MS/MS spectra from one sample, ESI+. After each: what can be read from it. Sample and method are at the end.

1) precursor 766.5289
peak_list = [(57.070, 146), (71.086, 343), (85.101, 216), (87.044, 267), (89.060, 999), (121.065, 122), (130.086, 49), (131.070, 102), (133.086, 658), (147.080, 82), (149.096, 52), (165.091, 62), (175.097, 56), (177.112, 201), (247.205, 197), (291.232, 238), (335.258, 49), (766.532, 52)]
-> Fragments: 291.232 C19H31O2+, 133.086 C6H13O3+, 89.060 C4H9O2+, 87.044 C4H7O2+, 85.101 C6H13+, 71.086 C5H11+. [M+NH4]+ of C39H72O13; a weak lead is CCCCCCCCCc1ccc(OCCOCCOCCOCCOCCOCCOCCOCCOCCOCCOCCOCCO)cc1 or something close to it. It comes off at 421 s.
Ranked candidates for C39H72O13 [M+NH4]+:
  0.33 CCCCCCCCCc1ccc(OCCOCCOCCOCCOCCOCCOCCOCCOCCOCCOCCOCCO)cc1
  0.04 CCCCCCC(C)(C)c1ccc(OCCOCCOCCOCCOCCOCCOCCOCCOCCOCCOCCOCCO)cc1
  0.63 none of these

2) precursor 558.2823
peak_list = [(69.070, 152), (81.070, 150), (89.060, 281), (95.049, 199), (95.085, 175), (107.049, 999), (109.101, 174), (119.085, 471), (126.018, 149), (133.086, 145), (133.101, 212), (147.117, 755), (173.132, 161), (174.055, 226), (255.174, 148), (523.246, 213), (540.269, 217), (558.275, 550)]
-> Precursor loses H2O + NH3 to 523.246. Ranked ion formulas (unconfirmed): C27H45NO9P+ 0.71. Assuming C27H45NO9P+: peaks explained: 147.117 C11H15+, 119.085 C9H11+, 107.049 C7H7O+, 89.060 C4H9O2+. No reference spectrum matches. It comes off at 429 s.

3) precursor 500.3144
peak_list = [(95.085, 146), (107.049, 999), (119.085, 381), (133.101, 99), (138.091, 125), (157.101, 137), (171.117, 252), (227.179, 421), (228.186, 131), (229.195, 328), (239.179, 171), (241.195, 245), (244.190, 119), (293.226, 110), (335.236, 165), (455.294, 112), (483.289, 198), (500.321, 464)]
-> Precursor loses CH3NO to 455.294. Ranked ion formulas (unconfirmed): C33H42NO3+ 0.53; C25H46N3O5S+ 0.47. Assuming C33H42NO3+: peaks explained: 227.179 C17H23+, 107.049 C7H7O+. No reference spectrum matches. It comes off at 428 s.

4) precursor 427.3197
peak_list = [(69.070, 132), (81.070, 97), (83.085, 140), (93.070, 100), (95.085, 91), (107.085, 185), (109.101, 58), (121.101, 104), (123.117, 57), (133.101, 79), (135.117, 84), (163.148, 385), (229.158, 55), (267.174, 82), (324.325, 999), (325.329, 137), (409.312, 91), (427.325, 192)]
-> Fragments: 163.148 C12H19+, 107.085 C8H11+, 83.085 C6H11+, 69.070 C5H9+. Best ion formula, uncertain: C28H43O3+. It comes off at 425 s.

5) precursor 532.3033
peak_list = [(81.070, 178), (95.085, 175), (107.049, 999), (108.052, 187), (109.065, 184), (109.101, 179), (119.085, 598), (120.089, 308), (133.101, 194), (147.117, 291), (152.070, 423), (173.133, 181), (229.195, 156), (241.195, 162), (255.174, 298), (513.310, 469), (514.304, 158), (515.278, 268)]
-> Precursor loses NH3 to 515.278. By mass alone: 173.133 C13H17+, 152.070 C8H10NO2+, 147.117 C11H15+, 133.101 C10H13+, 119.085 C9H11+, 109.101 C8H13+, 109.065 C7H9O+, 107.049 C7H7O+. No formula scored well. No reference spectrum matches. It comes off at 430 s.

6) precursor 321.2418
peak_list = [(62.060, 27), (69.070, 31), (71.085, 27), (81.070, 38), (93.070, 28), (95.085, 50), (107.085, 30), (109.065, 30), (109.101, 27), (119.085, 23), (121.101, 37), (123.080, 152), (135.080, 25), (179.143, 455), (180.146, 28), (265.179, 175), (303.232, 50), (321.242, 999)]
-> Precursor loses H2O to 303.232, C4H8 to 265.179. Peaks explained: 303.232 C20H31O2+, 265.179 C16H25O3+, 179.143 C12H19O+, 123.080 C8H11O+, 95.085 C7H11+, 81.070 C6H9+. A weak lead: FA 20:4;O, C20H32O3, [M+H]+. It comes off at 424 s.

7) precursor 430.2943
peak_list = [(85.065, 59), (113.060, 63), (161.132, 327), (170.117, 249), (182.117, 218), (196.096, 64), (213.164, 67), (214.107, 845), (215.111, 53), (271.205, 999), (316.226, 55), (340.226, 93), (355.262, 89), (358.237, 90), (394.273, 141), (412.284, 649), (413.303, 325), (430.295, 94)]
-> Precursor loses H2O to 412.284, 2 H2O to 394.273. Peaks explained: 412.284 C26H38NO3+, 271.205 C19H27O+, 214.107 C10H16NO4+, 161.132 C12H17+. Tentatively CCC(C)c1c(O)c(C(=O)C2C3C(C)CC(C)CC3C=CC2C2(C)OC2C)c(O)n1C (C26H39NO4, [M+H]+). It comes off at 426 s.
Ranked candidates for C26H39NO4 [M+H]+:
  0.55 CCC(C)c1c(O)c(C(=O)C2C3C(C)CC(C)CC3C=CC2C2(C)OC2C)c(O)n1C
  0.06 C=C(C(C)O)C1C=CC2CC(C)CC(C)C2C1C(O)=C1C(=O)C(C(C)CC)N(C)C1=O
  0.05 CC1=CC2CC(C)CC(C)C2C(C(=O)C2=C(O)C(C(C)C)N(C)C2=O)C1C1(C)OC1C
  0.03 CC(C)CC1C(=O)C(=C(O)C2C3C(C)CC(C)CC3C=CC2C2(C)OC2C)C(=O)N1C
  0.31 none of these

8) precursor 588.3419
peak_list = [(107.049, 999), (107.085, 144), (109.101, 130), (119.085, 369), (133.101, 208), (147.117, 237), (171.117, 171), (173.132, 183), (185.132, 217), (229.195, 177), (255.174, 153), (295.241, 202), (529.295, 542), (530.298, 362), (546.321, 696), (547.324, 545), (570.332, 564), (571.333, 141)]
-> Precursor loses H2O to 570.332. Fragments: 570.332 C35H44N3O4+, 546.321 C34H44NO5+, 529.295 C34H41O5+, 107.049 C7H7O+. Best ion formula, uncertain: C35H46N3O5+. It comes off at 417 s.

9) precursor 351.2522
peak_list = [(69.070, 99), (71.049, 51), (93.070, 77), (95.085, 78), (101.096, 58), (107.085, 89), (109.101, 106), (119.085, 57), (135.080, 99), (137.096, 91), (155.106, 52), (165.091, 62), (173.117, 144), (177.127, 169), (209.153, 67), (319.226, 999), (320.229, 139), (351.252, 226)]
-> Precursor loses CH4O to 319.226. Assigned ions: 319.226 C20H31O3+, 177.127 C12H17O+. Ion C21H35O4+, likely [M+H]+ of C21H34O4; structure open. It comes off at 424 s.

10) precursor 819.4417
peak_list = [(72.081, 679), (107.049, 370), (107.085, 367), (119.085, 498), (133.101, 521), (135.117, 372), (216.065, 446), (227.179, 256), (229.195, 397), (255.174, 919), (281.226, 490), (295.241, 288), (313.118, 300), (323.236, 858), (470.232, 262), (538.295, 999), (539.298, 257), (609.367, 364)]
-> By mass alone: 135.117 C10H15+, 133.101 C10H13+, 119.085 C9H11+, 107.085 C8H11+, 107.049 C7H7O+, 72.081 C4H10N+. No formula scored well. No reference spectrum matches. It comes off at 418 s.

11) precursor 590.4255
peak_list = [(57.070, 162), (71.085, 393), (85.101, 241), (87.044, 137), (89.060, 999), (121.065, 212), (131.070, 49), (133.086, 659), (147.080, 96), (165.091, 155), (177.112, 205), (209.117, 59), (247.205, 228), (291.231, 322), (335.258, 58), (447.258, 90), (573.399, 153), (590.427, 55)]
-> Precursor loses NH3 to 573.399. Peaks explained: 291.231 C19H31O2+, 71.085 C5H11+. [M+NH4]+ of C31H56O9; a weak lead is CCCCCCCCCc1ccc(OCCOCCOCCOCCOCCOCCOCCOCCO)cc1 or something close to it. It comes off at 424 s.
Ranked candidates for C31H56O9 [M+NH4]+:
  0.30 CCCCCCCCCc1ccc(OCCOCCOCCOCCOCCOCCOCCOCCO)cc1
  0.20 CCCCCCC(C)(C)c1ccc(OCCOCCOCCOCCOCCOCCOCCOCCO)cc1
  0.50 none of these

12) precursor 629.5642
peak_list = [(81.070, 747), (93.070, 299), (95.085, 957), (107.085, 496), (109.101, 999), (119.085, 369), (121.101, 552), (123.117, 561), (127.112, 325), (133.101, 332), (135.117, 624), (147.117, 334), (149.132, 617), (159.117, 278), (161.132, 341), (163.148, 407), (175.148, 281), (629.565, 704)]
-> By mass alone: 163.148 C12H19+, 149.132 C11H17+, 135.117 C10H15+, 123.117 C9H15+, 109.101 C8H13+, 107.085 C8H11+, 95.085 C7H11+, 81.070 C6H9+. Ranked ion formulas (unconfirmed): C45H73O+ 0.86. The first would be C45H72O as [M+H]+. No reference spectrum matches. It comes off at 418 s.

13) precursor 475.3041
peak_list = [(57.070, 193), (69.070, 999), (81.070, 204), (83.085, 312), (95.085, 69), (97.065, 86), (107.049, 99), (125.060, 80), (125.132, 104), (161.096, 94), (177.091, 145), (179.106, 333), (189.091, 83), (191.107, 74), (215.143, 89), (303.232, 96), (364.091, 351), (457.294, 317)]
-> Precursor loses H2O to 457.294. Fragment formulas: 457.294 C28H41O5+, 179.106 C11H15O2+, 83.085 C6H11+, 69.070 C5H9+. Best ion formula, uncertain: C28H43O6+. It comes off at 431 s.
Ranked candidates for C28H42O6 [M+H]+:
  0.11 CC(C)C(C)C=CC(C)C1CCC2(O)C(=CC(=O)OC3(C)CCC(O)CC3=O)C(=O)CCC12C (in silico)
  0.89 none of these

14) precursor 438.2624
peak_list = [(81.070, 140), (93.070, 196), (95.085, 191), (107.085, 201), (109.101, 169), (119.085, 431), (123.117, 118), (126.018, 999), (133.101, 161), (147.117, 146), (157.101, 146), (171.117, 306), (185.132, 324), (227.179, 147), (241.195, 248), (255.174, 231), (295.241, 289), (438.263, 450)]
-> Fragments: 295.241 C22H31+, 241.195 C18H25+, 185.132 C14H17+, 171.117 C13H15+, 126.018 C5H4NO3+, 119.085 C9H11+. Best ion formula, uncertain: C27H36NO4+. It comes off at 425 s.

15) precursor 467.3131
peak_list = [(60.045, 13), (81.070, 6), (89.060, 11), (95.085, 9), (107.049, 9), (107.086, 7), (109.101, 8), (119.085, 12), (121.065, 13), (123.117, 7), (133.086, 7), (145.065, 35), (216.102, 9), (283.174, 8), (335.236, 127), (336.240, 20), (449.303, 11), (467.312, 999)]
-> Best ion formula, uncertain: C23H48O7P+. A better scan would help confirm this. It comes off at 430 s.

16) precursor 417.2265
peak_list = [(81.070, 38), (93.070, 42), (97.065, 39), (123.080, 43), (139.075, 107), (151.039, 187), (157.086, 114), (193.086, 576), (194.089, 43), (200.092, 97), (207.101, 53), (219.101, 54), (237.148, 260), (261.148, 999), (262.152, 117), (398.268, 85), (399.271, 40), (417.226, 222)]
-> Peaks explained: 261.148 C16H21O3+, 237.148 C14H21O3+, 193.086 C11H13O3+, 151.039 C8H7O3+. Ion C24H33O6+, likely [M+H]+ of C24H32O6; structure open. It comes off at 417 s.

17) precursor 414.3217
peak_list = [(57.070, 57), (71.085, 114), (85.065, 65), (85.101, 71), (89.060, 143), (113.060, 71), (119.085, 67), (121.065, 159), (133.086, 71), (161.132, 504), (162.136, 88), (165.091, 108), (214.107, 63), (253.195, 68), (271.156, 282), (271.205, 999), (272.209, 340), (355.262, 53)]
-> Composition C23H44NO5+; not identified further. A better scan would help confirm this. It comes off at 427 s.

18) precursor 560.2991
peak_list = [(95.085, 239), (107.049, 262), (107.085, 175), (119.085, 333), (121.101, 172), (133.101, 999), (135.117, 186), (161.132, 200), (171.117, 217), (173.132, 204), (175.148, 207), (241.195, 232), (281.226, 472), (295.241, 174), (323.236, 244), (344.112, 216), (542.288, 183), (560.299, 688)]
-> Precursor loses H2O to 542.288. Fragments: 323.236 C23H31O+, 281.226 C21H29+, 133.101 C10H13+, 119.085 C9H11+, 107.049 C7H7O+, 95.085 C7H11+. Best ion formula, uncertain: C34H42NO6+. It comes off at 418 s.

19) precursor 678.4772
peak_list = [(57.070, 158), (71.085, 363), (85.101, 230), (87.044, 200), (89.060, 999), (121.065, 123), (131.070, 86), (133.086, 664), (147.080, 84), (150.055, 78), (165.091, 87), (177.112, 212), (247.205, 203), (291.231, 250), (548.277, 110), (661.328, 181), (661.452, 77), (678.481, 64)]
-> Fragment formulas: 133.086 C6H13O3+, 89.060 C4H9O2+, 71.085 C5H11+. [M+NH4]+ of C35H64O11; a weak lead is CCCCCCCCCc1ccc(OCCOCCOCCOCCOCCOCCOCCOCCOCCOCCO)cc1 or something close to it. It comes off at 421 s.
Ranked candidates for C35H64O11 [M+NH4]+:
  0.17 CCCCCCCCCc1ccc(OCCOCCOCCOCCOCCOCCOCCOCCOCCOCCO)cc1
  0.14 CCCCCCC(C)(C)c1ccc(OCCOCCOCCOCCOCCOCCOCCOCCOCCOCCO)cc1
  0.06 CC(C)CC(C)CC(C)c1ccc(OCCOCCOCCOCCOCCOCCOCCOCCOCCOCCO)cc1
  0.63 none of these

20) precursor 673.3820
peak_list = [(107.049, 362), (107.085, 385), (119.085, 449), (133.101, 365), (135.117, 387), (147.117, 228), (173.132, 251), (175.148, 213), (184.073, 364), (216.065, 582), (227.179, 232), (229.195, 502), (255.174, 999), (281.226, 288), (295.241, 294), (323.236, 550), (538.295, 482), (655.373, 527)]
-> Precursor loses H2O to 655.373. Ranked ion formulas (unconfirmed): C33H58N2O10P+ 0.55; C40H53N2O7+ 0.12. The first would be C33H57N2O10P as [M+H]+. Assuming C33H58N2O10P+: assigned ions: 655.373 C33H56N2O9P+, 323.236 C23H31O+, 255.174 C18H23O+, 216.065 C12H10NO3+. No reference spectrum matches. It comes off at 427 s.

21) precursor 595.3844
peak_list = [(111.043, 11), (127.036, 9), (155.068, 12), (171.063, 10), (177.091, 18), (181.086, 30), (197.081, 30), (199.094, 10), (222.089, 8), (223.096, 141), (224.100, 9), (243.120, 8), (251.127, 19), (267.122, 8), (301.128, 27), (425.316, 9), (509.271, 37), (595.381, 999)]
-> No formula scored well. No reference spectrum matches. It comes off at 422 s.

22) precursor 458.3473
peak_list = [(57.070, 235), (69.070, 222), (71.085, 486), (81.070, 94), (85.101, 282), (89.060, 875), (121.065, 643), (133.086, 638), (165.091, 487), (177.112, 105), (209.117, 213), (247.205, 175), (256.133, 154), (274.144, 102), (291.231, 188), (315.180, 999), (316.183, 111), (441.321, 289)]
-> Precursor loses NH3 to 441.321. Fragments: 315.180 C16H27O6+, 121.065 C8H9O+. [M+NH4]+ of C25H44O6; a weak lead is CCCCCCCCCc1ccc(OCCOCCOCCOCCOCCO)cc1 or something close to it. It comes off at 426 s.
Ranked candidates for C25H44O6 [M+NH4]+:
  0.28 CCCCCCC(C)(C)c1ccc(OCCOCCOCCOCCOCCO)cc1
  0.14 CCCCCCCCCc1ccc(OCCOCCOCCOCCOCCO)cc1
  0.58 none of these

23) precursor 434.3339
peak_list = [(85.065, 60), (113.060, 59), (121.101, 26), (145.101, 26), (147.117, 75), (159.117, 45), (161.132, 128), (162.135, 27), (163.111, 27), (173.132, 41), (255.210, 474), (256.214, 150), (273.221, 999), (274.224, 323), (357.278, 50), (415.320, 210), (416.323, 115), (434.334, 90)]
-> Precursor loses H2O to 416.323. Ion C27H45O4+, likely [M+H]+ of C27H44O4; structure open. The selected precursor is its M+1 isotope peak. It comes off at 431 s.

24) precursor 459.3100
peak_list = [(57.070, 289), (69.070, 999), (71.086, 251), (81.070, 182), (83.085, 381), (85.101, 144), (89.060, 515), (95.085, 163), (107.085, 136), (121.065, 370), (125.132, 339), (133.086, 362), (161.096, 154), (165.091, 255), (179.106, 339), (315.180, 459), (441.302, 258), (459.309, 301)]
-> Ion C28H43O5+, likely [M+H]+ of C28H42O5; structure open. It comes off at 430 s.
Ranked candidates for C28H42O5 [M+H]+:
  0.09 Chaxine B, CC(C)C(C)C=CC(C)C1CCC2C(=CC(=O)OC3(C)CCC(O)CC3=O)C(=O)CCC21C
  0.06 CC(C)C(C)C=CC(C)C1CCC2C34CCC5C6OOC6CCC5(C)C3C(OO4)C(=O)C12C
  0.85 none of these

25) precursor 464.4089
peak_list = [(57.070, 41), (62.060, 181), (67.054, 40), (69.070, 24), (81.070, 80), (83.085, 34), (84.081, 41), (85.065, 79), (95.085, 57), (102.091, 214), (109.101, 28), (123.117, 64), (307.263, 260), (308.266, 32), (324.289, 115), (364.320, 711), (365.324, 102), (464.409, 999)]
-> Peaks explained: 364.320 C23H42NO2+, 307.263 C20H35O2+. Ion C29H54NO3+, likely [M+H]+ of C29H53NO3; structure open. It comes off at 420 s.
Ranked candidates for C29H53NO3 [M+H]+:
  0.20 CCCCCC=CCC=CCCCCCCCC(=O)OCCN1C(C)(C)CC(O)CC1(C)C (in silico)
  0.80 none of these

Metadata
Sample origin: Alternaria
Instrument: Q Exactive
Extract: ethyl acetate
Method: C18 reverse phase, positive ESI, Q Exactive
Material: fungal culture extract
Time: 3 weeks
Dataset: Chemical and Genetic Fungal Diversity
